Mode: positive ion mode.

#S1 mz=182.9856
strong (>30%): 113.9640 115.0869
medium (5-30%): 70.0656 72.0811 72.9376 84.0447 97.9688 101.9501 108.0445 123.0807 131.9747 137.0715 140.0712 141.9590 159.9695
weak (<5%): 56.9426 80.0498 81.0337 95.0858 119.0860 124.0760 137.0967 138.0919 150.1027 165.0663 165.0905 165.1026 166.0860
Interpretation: Likely iron adduct ion: FeC5H7N2O2+. Retention 0.9 min.

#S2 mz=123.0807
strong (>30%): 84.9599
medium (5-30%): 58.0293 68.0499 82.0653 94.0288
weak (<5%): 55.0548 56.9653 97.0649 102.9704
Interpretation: Composition C8H11O+; not identified further. This scan alone may not settle the call. Some main peaks are unassigned, so the spectrum may be mixed. Retention 0.8 min.

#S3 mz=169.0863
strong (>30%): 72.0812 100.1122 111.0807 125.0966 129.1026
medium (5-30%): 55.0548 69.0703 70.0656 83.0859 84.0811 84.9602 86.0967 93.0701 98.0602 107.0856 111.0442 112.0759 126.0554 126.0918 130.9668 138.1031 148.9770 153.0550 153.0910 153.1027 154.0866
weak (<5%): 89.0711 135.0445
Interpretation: Mass differences fit CO2 to 125.0966, C3H2O3 to 83.0859. Small ions: 153.0550 C8H9O3+, 126.0554 C6H8NO2+, 125.0966 C8H13O+, 112.0759 C6H10NO+, 111.0807 C7H11O+, 111.0442 C6H7O2+, 107.0856 C8H11+, 98.0602 C5H8NO+, 93.0701 C7H9+, 83.0859 C6H11+, 69.0703 C5H9+, 55.0548 C4H7+. Retention 0.7 min.

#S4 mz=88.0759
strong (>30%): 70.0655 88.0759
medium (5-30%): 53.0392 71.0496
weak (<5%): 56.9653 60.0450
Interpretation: C4H10NO+; most likely C4H9NO as [M+H]+. No structure assigned. This scan alone may not settle the call. Retention 0.9 min.
Structure candidates for C4H9NO [M+H]+, most likely first: 3-iminobutan-2-ol, CC(=N)C(C)O (0.12) | 4-iminobutan-2-ol, CC(O)CC=N (0.07) | 4-iminobutan-1-ol, N=CCCCO (0.05) | not listed (0.76)
Peaks: 53.0392 C4H5+ (loss of H2O + NH3) | 70.0655 C4H8N+ (loss of H2O) | 71.0496 C4H7O+ (loss of NH3) | 88.0759 C4H10NO+ precursor

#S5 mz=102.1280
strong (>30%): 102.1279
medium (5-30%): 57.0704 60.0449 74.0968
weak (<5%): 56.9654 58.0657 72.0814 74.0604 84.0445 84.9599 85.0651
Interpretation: [M+H]+ of C6H15N; best candidate, uncertain: Triethylamine, CCN(CC)CC. Likely class: Organonitrogen compounds. This scan alone may not settle the call. Retention 0.9 min.
Structure candidates for C6H15N [M+H]+, most likely first: Triethylamine, CCN(CC)CC (0.64) | N,N-dimethylbutylamine, CCCCN(C)C (0.03) | not listed (0.33)
Peaks: 57.0704 C4H9+ (loss of C2H7N) | 58.0657 C3H8N+ (loss of C3H8) | 72.0814 C4H10N+ (loss of C2H6) | 74.0968 C4H12N+ (loss of C2H4) | 102.1279 C6H16N+ precursor

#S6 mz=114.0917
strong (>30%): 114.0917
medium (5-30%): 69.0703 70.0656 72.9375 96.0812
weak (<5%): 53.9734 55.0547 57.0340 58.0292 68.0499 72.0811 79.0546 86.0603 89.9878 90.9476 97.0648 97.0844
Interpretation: Composition C6H12NO+; not identified further. Retention 0.9 min.
Peaks: 55.0547 C4H7+ (loss of C2H5NO) | 57.0340 C3H5O+ (loss of C3H7N) | 58.0292 C2H4NO+ (loss of C4H8) | 68.0499 C4H6N+ (loss of C2H6O) | 69.0703 C5H9+ (loss of CH3NO) | 70.0656 C4H8N+ (loss of C2H4O) | 72.0811 C4H10N+ (loss of C2H2O) | 79.0546 C6H7+ (loss of H2O + NH3) | 86.0603 C4H8NO+ (loss of C2H4) | 96.0812 C6H10N+ (loss of H2O) | 97.0648 C6H9O+ (loss of NH3) | 114.0917 C6H12NO+ precursor

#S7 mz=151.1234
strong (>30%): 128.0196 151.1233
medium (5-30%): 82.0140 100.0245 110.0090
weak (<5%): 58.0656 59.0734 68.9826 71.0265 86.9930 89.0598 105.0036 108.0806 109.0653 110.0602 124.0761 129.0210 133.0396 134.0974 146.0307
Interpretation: Composition C9H15N2+; not identified further. This scan alone may not settle the call. Retention 0.8 min.

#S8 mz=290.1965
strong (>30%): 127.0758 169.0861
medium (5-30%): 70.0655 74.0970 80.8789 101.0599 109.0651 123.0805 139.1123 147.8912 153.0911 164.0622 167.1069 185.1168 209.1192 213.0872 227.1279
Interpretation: Ion formula probably C14H28NO5+. Some main peaks are unassigned, so the spectrum may be mixed. Retention 0.8 min.

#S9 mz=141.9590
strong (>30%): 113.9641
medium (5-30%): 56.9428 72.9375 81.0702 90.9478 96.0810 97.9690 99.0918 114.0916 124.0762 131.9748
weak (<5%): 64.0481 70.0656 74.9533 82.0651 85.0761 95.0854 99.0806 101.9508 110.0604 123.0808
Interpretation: Likely iron adduct ion: FeC3H4NO2+. Retention 0.6 min.

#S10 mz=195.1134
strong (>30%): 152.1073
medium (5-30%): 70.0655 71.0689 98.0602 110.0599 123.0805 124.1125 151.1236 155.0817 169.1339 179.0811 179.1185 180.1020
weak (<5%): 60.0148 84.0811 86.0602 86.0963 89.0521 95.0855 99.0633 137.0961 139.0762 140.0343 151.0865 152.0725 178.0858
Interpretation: Ion formula probably C10H15N2O2+. Retention 0.9 min.
Peaks: 70.0655 C4H8N+ | 84.0811 C5H10N+ | 95.0855 C7H11+ | 98.0602 C5H8NO+ (loss of C5H7NO) | 110.0599 C6H8NO+ (loss of C4H7NO) | 124.1125 C8H14N+ (loss of C2HNO2) | 137.0961 C9H13O+ (loss of CH2N2O) | 139.0762 C8H11O2+ (loss of C2H4N2) | 151.0865 C8H11N2O+ (loss of C2H4O) | 151.1236 C9H15N2+ (loss of CO2) | 152.1073 C9H14NO+ (loss of HNCO) | 155.0817 C7H11N2O2+ (loss of C3H4) | 178.0858 C10H12NO2+ (loss of NH3) | 179.0811 C9H11N2O2+ (loss of CH4)

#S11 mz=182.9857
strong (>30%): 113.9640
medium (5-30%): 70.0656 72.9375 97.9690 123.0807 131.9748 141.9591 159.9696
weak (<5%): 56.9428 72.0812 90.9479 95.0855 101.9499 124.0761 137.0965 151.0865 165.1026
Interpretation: Likely inorganic or metal-containing ion. Retention 0.7 min.

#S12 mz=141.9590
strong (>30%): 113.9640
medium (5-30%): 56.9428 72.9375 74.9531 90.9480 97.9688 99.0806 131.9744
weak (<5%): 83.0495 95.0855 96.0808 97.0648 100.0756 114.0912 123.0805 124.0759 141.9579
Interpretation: Likely iron adduct ion: FeC3H4NO2+. Retention 0.7 min.

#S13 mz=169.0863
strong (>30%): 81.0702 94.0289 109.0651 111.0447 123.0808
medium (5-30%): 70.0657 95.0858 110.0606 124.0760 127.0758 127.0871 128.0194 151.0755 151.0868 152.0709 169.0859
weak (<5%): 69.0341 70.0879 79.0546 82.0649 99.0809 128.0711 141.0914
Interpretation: Mass differences fit C2H2O to 127.0758, C2H4O2 to 109.0651. Small ions: 127.0871 C6H11N2O+, 127.0758 C7H11O2+, 124.0760 C7H10NO+, 111.0447 C6H7O2+, 110.0606 C6H8NO+, 109.0651 C7H9O+, 95.0858 C7H11+, 94.0289 C5H4NO+, 81.0702 C6H9+. Retention 0.6 min.

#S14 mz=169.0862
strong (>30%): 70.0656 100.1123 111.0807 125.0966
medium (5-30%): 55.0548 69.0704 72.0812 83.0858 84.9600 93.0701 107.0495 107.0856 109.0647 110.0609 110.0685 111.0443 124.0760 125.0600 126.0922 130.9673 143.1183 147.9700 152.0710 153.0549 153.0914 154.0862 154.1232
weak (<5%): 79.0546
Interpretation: Mass differences fit CO2 to 125.0966, C3H2O3 to 83.0858. Small ions: 153.0549 C8H9O3+, 125.0966 C8H13O+, 125.0600 C7H9O2+, 124.0760 C7H10NO+, 111.0807 C7H11O+, 111.0443 C6H7O2+, 110.0609 C6H8NO+, 109.0647 C7H9O+, 107.0856 C8H11+, 107.0495 C7H7O+, 93.0701 C7H9+, 83.0858 C6H11+, 69.0704 C5H9+, 55.0548 C4H7+. Retention 0.9 min.

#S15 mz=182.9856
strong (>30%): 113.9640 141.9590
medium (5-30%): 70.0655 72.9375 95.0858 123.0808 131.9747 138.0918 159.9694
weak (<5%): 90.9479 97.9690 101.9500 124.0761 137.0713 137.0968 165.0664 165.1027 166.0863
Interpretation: Likely iron adduct ion: FeC5H7N2O2+. Retention 0.8 min.

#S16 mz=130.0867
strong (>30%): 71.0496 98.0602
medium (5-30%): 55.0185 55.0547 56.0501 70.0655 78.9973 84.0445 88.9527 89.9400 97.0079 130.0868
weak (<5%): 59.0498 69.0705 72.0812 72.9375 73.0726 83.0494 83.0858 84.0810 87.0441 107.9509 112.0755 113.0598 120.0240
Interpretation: C6H12NO2+; most likely C6H11NO2 as [M+H]+. No structure assigned. Retention 0.6 min.
Peaks: 55.0185 C3H3O+ (loss of C3H9NO) | 55.0547 C4H7+ (loss of C2H5NO2) | 56.0501 C3H6N+ (loss of C3H6O2) | 70.0655 C4H8N+ (loss of C2H4O2) | 71.0496 C4H7O+ (loss of C2H5NO) | 84.0445 C4H6NO+ (loss of C2H6O) | 98.0602 C5H8NO+ (loss of CH4O) | 130.0868 C6H12NO2+ precursor

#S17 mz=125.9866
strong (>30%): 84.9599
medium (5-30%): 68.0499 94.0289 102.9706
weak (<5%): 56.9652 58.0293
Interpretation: Likely calcium adduct ion: CaC3H4NO2+. Retention 0.8 min.

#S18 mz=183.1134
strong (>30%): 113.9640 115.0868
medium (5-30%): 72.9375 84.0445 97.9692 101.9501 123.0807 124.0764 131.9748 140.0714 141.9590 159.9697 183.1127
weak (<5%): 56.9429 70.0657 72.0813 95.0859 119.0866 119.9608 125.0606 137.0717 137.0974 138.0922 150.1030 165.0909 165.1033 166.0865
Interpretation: Composition C9H15N2O2+; not identified further. This scan alone may not settle the call. Some main peaks are unassigned, so the spectrum may be mixed. Retention 0.9 min.

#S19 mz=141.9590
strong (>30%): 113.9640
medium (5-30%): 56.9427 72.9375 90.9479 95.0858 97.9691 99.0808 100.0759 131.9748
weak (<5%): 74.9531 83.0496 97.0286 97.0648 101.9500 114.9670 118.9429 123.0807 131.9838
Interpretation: Likely iron adduct ion: FeC3H4NO2+. Retention 0.9 min.

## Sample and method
Source: Homo sapiens
Acquired on: Q Exactive
Study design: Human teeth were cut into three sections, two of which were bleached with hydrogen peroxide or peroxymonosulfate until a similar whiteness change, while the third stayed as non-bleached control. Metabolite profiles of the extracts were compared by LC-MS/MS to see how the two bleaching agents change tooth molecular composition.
Material: tooth crown (enamel and dentin)
Method: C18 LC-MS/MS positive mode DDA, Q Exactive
Treatment: peroxymonosulfate bleaching
Project: phase 3 300 human teeth samples
Repository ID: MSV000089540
